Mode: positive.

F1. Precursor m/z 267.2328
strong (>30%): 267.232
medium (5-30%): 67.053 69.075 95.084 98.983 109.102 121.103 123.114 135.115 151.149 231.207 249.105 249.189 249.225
Ion formula probably C17H31O2+. tR 1.0 min.

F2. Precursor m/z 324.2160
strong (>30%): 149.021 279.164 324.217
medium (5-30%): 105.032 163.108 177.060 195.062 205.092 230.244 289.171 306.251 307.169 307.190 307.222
Ion formula probably C18H30NO4+. A better scan would help confirm this. tR 1.0 min.

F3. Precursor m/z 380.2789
strong (>30%): 102.128 [C6H16N+]
medium (5-30%): 60.084 205.074 214.954 251.046 338.971 339.209 363.244 363.308 380.275 [C22H38NO4+ (precursor)]
weak (<5%): 264.266 318.239 339.188 363.217
Ion formula probably C22H38NO4+. A better scan would help confirm this. (p = 0.77). tR 1.0 min.

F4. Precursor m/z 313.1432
strong (>30%): 91.055 [C7H7+] 149.023 [C8H5O3+ (C11H16O lost)] 205.085 313.142 [C19H21O4+ (precursor)]
weak (<5%): 121.030 135.079 149.058 239.070 [C15H11O3+ (C4H10O lost)]
Likely Benzyl butyl phthalate, CCCCOC(=O)c1ccccc1C(=O)OCc1ccccc1 or a close isomer (C19H20O4, [M+H]+). (p = 0.72). tR 1.0 min.
Chance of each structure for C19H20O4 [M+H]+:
0.72 Benzyl butyl phthalate, CCCCOC(=O)c1ccccc1C(=O)OCc1ccccc1
0.28 something else

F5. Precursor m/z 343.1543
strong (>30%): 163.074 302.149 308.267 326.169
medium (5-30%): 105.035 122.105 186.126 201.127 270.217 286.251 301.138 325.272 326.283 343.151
Ion formula probably C20H23O5+. tR 1.0 min.

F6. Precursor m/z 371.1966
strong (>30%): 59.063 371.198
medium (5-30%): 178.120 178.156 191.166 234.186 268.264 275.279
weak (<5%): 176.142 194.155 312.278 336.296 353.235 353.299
Ion formula probably C21H27N2O4+. This ion alone may not settle the call. tR 1.1 min.

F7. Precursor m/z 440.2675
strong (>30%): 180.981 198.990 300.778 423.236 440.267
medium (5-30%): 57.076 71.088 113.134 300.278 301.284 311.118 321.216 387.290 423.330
Composition C20H42NO7S+; not identified further. A better scan would help confirm this. tR 1.1 min.

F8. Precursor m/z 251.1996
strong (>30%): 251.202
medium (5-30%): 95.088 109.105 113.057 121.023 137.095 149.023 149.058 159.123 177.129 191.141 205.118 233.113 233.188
Ion formula probably C16H27O2+. tR 1.1 min.

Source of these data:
Source: Mus musculus
Treatment: control diet
Time: 24 weeks of age
Strain: C57BL/6
Material: dorsal root ganglia
Project: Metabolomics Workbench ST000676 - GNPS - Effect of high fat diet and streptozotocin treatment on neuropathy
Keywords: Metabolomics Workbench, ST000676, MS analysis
